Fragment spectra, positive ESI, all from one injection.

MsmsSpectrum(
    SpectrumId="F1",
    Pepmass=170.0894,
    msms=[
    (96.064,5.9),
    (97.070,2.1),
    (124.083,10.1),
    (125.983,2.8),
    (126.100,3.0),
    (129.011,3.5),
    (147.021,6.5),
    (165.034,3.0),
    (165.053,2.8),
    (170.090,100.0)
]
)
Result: Mass differences fit CO2 to 126.100, CH2O2 to 124.083. Formula: undetermined. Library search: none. RT = 0.2 min

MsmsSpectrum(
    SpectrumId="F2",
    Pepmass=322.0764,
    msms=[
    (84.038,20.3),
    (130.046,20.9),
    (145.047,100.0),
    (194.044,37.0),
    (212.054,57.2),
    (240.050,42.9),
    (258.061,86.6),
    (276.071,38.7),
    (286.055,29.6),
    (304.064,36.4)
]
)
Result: Ion C11H16NO10+, likely [M+H]+ of C11H15NO10; structure open. Likely class: Carboxylic acids and derivatives. RT = 0.4 min.
Peak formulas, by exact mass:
- 194.044 C9H8NO4+
- 212.054 C9H10NO5+
- 240.050 C10H10NO6+ (loss of CH6O4)
- 258.061 C10H12NO7+ (loss of CH2O2 + H2O)
- 276.071 C10H14NO8+ (loss of CH2O2)
- 286.055 C11H12NO8+ (loss of 2 H2O)
- 304.064 C11H14NO9+ (loss of H2O)
Candidates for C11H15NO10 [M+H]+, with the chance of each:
- O=C(O)CCC(NC(=O)CC(O)(CC(=O)O)C(=O)O)C(=O)O, p=14%
- O=C(O)CCC(NC(CC(C(=O)O)C(=O)O)C(=O)O)C(=O)O (in silico), p=5%
- not listed, p=81%

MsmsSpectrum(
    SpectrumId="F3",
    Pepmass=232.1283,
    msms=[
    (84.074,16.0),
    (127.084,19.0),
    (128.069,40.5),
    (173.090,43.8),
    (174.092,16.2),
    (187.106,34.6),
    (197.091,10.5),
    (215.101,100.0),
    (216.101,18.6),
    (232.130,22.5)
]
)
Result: [M+H]+ of C9H17N3O4; best candidate, uncertain: N-acetylhomocitrulline, CC(=O)NC(CCCCNC(N)=O)C(=O)O. Likely class: Carboxylic acids and derivatives. RT = 0.5 min.
Peak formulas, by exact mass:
- 127.084 C6H11N2O+
- 128.069 C6H10NO2+
- 173.090 C7H13N2O3+ (loss of C2H5NO)
- 187.106 C8H15N2O3+ (loss of CH3NO)
- 197.091 C9H13N2O3+ (loss of H2O + NH3)
- 215.101 C9H15N2O4+ (loss of NH3)
- 232.130 C9H18N3O4+ precursor
Candidates, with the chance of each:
- N-acetylhomocitrulline, CC(=O)NC(CCCCNC(N)=O)C(=O)O as [M+H]+, p=54%
- N-[4-(2,5-dioxo-1,3-oxazolidin-4-yl)butyl]acetamide, CC(=O)NCCCCC1NC(=O)OC1=O as [M+NH4]+, p=4%
- (5-acetamido-6-amino-6-oxohexyl)carbamic acid, CC(=O)NC(CCCCNC(=O)O)C(N)=O as [M+H]+, p=3%
- not listed, p=39%

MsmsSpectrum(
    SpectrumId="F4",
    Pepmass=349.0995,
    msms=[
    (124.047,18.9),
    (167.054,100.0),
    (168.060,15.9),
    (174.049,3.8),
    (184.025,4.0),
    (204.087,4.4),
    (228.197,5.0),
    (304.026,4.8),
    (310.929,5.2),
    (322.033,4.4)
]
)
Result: Reads as siloxane background ion. RT = 0.5 min

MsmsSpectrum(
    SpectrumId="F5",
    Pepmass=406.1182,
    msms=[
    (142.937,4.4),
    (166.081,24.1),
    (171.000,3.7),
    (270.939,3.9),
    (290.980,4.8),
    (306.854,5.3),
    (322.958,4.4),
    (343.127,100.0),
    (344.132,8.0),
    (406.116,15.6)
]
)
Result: Formula candidates: C13H28NO9S2+ (72% of fragment height). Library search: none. RT = 0.7 min

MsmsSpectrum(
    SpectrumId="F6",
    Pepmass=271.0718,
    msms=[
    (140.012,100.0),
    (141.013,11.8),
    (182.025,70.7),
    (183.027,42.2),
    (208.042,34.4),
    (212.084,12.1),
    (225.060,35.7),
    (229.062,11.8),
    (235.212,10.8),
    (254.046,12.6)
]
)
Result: [M+H]+ of C11H14N2O4S; best candidate, uncertain: 3-(Cystein-S-yl)paracetamol, CC(=O)Nc1ccc(O)c(SCC(N)C(=O)O)c1. Likely class: Carboxylic acids and derivatives. This scan alone may not settle the call. RT = 0.7 min.
Peak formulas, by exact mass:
- 182.025 C8H8NO2S+ (loss of C3H7NO2)
- 208.042 C10H10NO2S+ (loss of CH5NO2)
- 229.062 C9H13N2O3S+ (loss of C2H2O)
- 254.046 C11H12NO4S+ (loss of NH3)
Candidates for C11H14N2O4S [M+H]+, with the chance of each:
- 3-(Cystein-S-yl)paracetamol, CC(=O)Nc1ccc(O)c(SCC(N)C(=O)O)c1, p=64%
- not listed, p=36%

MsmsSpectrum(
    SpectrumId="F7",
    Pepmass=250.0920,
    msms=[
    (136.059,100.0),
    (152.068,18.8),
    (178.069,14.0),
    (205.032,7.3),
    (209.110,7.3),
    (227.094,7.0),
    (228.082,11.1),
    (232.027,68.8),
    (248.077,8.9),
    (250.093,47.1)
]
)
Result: The ion is C10H12N5O3+. This scan alone may not settle the call. RT = 0.7 min.
Candidates, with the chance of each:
- Adenosine, Nc1ncnc2c1ncn2C1OC(CO)C(O)C1O as [M+H-H2O]+, p=30%
- Nc1ncnc2c1ncn2C1OC(CO)=CC1O as [M+H]+, p=6%
- 5-(6-aminopurin-9-yl)-3-hydroxyoxolane-2-carbaldehyde, Nc1ncnc2c1ncn2C1CC(O)C(C=O)O1 as [M+H]+, p=4%
- not listed, p=60%

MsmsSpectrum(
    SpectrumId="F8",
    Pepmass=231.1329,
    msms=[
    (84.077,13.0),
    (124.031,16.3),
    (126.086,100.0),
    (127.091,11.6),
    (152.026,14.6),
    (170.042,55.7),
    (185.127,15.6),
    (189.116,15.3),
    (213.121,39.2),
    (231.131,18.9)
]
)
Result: Tentative composition C10H19N2O4+. This scan alone may not settle the call. Some main peaks are unassigned, so the spectrum may be mixed. RT = 0.8 min

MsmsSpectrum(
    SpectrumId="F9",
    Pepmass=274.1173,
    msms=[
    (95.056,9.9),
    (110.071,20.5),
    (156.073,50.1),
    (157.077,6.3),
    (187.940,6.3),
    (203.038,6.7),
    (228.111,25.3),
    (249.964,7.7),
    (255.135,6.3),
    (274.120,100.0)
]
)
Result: Ion C14H16N3O3+, likely [M+H]+ of C14H15N3O3; structure open. RT = 1.2 min

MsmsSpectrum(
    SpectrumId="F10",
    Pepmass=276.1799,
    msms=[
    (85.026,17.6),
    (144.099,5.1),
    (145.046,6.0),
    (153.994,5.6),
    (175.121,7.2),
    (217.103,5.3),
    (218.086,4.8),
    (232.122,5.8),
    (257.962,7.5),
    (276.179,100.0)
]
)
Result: The ion is C13H26NO5+. This scan alone may not settle the call. RT = 1.5 min

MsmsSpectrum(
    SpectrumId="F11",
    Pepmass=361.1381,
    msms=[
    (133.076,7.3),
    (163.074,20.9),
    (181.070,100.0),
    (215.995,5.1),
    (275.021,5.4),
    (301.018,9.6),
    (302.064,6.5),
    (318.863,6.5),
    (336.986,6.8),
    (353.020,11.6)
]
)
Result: The ion at 181.070 would be the monomer if this is a proton-bound dimer. Formula candidates: C18H21N2O6+ (52% of fragment height). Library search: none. RT = 1.6 min

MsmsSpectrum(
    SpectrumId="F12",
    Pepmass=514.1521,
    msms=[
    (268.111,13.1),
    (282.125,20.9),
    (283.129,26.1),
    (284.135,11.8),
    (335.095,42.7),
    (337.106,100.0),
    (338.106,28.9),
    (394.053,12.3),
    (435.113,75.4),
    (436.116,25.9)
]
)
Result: Formula candidates: C26H28NO8S+ (97% of fragment height); C22H28NO13+ (100% of fragment height). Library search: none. RT = 2.1 min

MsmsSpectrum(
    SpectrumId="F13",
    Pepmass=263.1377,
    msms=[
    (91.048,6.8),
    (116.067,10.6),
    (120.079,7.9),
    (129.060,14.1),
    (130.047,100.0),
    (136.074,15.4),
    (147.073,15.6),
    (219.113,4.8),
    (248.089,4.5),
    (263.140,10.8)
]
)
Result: Tentative composition C14H19N2O3+. Some main peaks are unassigned, so the spectrum may be mixed. RT = 2.2 min

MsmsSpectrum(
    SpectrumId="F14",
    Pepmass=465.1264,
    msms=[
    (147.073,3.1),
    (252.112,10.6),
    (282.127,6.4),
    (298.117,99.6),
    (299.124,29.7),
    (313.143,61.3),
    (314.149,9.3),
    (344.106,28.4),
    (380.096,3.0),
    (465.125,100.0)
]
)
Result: Formula candidates: C20H25N4O5S2+ (97% of fragment height). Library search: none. RT = 2.3 min

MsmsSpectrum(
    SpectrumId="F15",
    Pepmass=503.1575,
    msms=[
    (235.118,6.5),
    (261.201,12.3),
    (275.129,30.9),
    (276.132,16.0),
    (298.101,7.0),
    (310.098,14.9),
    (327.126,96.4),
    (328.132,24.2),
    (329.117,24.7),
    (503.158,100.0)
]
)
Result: Ion C25H28ClN2O7+, likely [M+H]+ of C25H27ClN2O7; structure open. RT = 2.5 min.
Peak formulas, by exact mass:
- 310.098 C19H17ClNO+
- 327.126 C19H20ClN2O+
- 503.158 C25H28ClN2O7+ precursor
Candidates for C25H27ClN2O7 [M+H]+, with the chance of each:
- O=C(O)C1OC(Oc2cnc3c(c2)CCc2cc(Cl)ccc2C3=C2CCNCC2)C(O)C(O)C1O, p=53%
- not listed, p=47%

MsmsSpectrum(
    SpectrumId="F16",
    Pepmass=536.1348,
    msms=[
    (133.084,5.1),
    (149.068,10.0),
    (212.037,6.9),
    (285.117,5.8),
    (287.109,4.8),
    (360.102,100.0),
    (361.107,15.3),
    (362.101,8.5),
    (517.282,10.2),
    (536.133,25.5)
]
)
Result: Tentative composition C23H26N3O10S+. This ion alone may not settle the call. RT = 2.6 min

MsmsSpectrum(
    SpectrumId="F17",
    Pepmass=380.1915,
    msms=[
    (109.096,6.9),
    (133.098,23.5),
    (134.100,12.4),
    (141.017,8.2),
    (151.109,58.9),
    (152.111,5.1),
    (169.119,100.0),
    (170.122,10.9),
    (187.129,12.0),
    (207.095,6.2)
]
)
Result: The ion is C16H30NO9+. This ion alone may not settle the call. Some main peaks are unassigned, so the spectrum may be mixed. RT = 2.7 min

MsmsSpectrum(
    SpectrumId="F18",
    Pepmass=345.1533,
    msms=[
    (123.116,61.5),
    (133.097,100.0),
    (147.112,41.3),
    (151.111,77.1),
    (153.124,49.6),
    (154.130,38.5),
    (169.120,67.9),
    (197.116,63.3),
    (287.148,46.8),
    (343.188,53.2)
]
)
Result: Mass differences fit C6H8O6 to 169.120. Formula: undetermined. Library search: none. RT = 2.7 min

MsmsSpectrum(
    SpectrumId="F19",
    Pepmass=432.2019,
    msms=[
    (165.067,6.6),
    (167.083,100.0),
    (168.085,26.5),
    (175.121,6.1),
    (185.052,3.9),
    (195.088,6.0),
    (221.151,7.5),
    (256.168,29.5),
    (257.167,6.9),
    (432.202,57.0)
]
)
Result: [M]+ of C23H30NO7, probably Diphenhydramine N-glucuronide, C[N+](C)(CCOC(c1ccccc1)c1ccccc1)C1OC(C(=O)O)C(O)C(O)C1O. RT = 2.9 min.
Peak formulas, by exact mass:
- 167.083 C13H11+ (piece *C(c1ccccc1)c1ccccc1)
- 221.151 C14H21O2+
- 256.168 C17H22NO+
- 432.202 C23H30NO7+ precursor
Candidates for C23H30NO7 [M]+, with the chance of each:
- Diphenhydramine N-glucuronide, C[N+](C)(CCOC(c1ccccc1)c1ccccc1)C1OC(C(=O)O)C(O)C(O)C1O, p=75%
- not listed, p=25%

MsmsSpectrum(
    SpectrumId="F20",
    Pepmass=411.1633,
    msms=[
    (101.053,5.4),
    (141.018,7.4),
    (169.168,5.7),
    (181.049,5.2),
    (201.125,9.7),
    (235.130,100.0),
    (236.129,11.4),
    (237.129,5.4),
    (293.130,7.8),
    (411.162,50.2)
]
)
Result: Tentative composition C18H28NaO9+. This ion alone may not settle the call. RT = 3.0 min.
Peak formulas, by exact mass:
- 141.018 C6H5O4+
- 181.049 C9H9O4+
- 235.130 C12H20NaO3+
- 411.162 C18H28NaO9+ precursor

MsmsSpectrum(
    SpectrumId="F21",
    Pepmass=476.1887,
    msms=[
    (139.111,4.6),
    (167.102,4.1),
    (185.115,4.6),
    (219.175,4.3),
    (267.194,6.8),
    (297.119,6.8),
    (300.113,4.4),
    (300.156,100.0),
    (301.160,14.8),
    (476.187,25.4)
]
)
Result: Mass differences fit C6H8O6 to 300.156. Formula candidates: C22H31NNaO9+ (82% of fragment height). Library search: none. RT = 3.0 min

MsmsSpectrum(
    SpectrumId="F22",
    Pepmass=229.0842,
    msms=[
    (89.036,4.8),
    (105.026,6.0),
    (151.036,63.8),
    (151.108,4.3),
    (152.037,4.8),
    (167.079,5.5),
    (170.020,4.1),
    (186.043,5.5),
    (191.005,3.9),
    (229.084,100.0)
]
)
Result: The ion is C14H13O3+. This scan alone may not settle the call. RT = 3.0 min

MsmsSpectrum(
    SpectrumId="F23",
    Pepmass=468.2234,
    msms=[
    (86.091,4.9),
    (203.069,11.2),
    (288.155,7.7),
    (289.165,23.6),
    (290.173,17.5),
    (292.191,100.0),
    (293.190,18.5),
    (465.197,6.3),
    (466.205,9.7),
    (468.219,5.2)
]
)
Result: Mass differences fit C6H8O6 to 292.191. Formula: undetermined. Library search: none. RT = 3.0 min

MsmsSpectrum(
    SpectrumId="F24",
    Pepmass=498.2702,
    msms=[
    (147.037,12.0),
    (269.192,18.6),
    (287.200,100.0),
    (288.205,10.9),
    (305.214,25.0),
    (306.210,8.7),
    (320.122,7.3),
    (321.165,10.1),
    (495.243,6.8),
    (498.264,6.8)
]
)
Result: Tentative composition C25H40NO9+. RT = 3.2 min.
Peak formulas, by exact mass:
- 287.200 C19H27O2+
- 321.165 C18H25O5+
- 498.264 C25H40NO9+ precursor

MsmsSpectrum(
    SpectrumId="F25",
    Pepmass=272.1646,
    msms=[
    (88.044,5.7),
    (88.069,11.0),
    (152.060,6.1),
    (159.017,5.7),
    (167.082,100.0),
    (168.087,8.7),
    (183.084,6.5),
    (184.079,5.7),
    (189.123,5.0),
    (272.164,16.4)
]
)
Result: The ion is C17H22NO2+. Some main peaks are unassigned, so the spectrum may be mixed. RT = 3.2 min

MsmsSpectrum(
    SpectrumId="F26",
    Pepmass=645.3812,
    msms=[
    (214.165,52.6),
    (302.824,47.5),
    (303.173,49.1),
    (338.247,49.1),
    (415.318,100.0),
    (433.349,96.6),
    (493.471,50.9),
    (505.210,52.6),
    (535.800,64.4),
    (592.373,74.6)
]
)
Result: Tentative composition C33H57O12+. This scan alone may not settle the call. RT = 3.2 min

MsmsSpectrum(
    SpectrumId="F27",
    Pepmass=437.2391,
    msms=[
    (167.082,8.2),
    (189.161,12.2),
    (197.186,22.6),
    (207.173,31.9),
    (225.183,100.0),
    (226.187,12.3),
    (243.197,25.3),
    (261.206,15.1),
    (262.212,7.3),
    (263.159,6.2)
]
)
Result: Tentative composition C20H37O10+. This scan alone may not settle the call. RT = 3.3 min.
Peak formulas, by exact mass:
- 207.173 C14H23O+
- 225.183 C14H25O2+
- 243.197 C14H27O3+
- 261.206 C14H29O4+

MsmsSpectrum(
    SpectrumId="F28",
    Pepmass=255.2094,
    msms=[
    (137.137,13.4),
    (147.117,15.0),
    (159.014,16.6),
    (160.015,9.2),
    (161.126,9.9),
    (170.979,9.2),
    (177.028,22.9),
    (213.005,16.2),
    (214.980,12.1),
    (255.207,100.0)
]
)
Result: Tentative composition C19H27+. May be an in-source fragment. RT = 3.5 min

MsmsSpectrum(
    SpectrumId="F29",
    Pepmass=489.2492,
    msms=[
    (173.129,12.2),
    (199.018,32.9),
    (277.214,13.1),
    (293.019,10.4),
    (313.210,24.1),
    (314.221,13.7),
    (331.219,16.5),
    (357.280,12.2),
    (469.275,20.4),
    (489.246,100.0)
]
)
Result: Tentative composition C25H38NaO8+. This scan alone may not settle the call. RT = 3.5 min

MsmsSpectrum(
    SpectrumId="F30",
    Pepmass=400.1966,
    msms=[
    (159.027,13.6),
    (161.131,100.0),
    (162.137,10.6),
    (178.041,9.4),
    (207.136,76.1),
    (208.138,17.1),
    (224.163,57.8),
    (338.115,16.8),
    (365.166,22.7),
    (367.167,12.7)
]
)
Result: Tentative composition C19H30NO8+. RT = 3.5 min.
Peak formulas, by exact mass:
- 159.027 C6H7O5+
- 161.131 C12H17+
- 207.136 C13H19O2+
- 224.163 C13H22NO2+

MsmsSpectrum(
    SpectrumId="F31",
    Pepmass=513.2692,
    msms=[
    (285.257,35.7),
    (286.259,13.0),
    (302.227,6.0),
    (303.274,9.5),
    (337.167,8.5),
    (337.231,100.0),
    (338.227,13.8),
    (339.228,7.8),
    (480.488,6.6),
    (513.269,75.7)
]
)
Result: Tentative composition C24H42NaO10+. This ion alone may not settle the call. RT = 3.6 min.
Peak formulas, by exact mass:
- 285.257 C21H33+
- 337.231 C18H34NaO4+
- 513.269 C24H42NaO10+ precursor

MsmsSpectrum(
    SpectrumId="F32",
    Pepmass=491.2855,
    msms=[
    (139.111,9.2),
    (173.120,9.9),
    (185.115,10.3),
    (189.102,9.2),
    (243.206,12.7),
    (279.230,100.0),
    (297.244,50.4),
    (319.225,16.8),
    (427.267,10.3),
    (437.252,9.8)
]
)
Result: Tentative composition C24H43O10+. Likely class: Fatty Acyls. RT = 3.6 min.
Peak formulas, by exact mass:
- 139.111 C9H15O+
- 185.115 C10H17O3+
- 279.230 C18H31O2+
- 297.244 C18H33O3+
- 427.267 C23H39O7+ (loss of CH2O2 + H2O)
- 437.252 C24H37O7+ (loss of 3 H2O)
Candidates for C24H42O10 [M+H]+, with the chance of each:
- 12-Hydroxy-13-O-glucuronoside-octadec-9Z-enoate, CCCCCC(O)C(CC=CCCCCCCCC(=O)O)OC1OC(C(=O)O)C(O)C(O)C1O, p=15%
- 9-Hydroxy-10-O-glucuronoside-12Z-octadecenoate, CCCCCC=CCC(OC1OC(C(=O)O)C(O)C(O)C1O)C(O)CCCCCCCC(=O)O, p=15%
- 12-O-Glucuronoside-13-hydroxyoctadec-9Z-enoate, CCCCCC(OC1OC(C(=O)O)C(O)C(O)C1O)C(O)CC=CCCCCCCCC(=O)O, p=13%
- 10-Hydroxy-octadec-12Z-enoate-9-glucuronide, CCCCCC=CCC(O)C(CCCCCCCC(=O)O)OC1OC(C(=O)O)C(O)C(O)C1O, p=7%
- not listed, p=50%

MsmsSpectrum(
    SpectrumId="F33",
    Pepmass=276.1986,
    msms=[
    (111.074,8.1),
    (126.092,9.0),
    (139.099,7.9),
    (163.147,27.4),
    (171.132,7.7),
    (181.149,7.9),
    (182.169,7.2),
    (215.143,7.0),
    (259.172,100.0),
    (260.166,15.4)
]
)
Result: Mass differences fit NH3 to 259.172. Low-mass fragments fit 126.092 C7H12NO+. Formula candidates: C14H30NO2S+ (47% of fragment height). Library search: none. RT = 3.6 min

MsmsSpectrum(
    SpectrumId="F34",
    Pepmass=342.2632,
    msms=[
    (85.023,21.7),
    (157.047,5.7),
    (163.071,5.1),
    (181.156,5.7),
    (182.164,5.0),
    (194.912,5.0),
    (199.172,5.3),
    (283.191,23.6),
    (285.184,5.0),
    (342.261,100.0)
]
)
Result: Tentative composition C19H36NO4+. This scan alone may not settle the call. RT = 3.8 min

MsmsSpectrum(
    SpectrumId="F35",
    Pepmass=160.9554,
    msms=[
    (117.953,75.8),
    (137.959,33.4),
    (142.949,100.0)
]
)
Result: Reads as inorganic or metal-containing ion. RT = 6.7 min

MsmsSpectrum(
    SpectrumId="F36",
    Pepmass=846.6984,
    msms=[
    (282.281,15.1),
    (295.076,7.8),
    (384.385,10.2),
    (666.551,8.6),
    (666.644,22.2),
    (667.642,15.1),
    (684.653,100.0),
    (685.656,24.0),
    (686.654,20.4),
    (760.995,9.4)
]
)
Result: Likely the lipid HexCer 42:0;O4 (C48H95NO10, [M+H]+). RT = 7.2 min.
Peak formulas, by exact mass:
- 282.281 C18H36NO+
- 384.385 C24H50NO2+
- 666.551 C36H76NO9+
- 684.653 C42H86NO5+

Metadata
Organism: Homo sapiens
MS platform: maXis
Study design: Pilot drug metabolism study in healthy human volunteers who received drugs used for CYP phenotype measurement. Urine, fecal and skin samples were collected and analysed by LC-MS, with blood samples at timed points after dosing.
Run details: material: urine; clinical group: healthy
Study: DrugMetabolism
MassIVE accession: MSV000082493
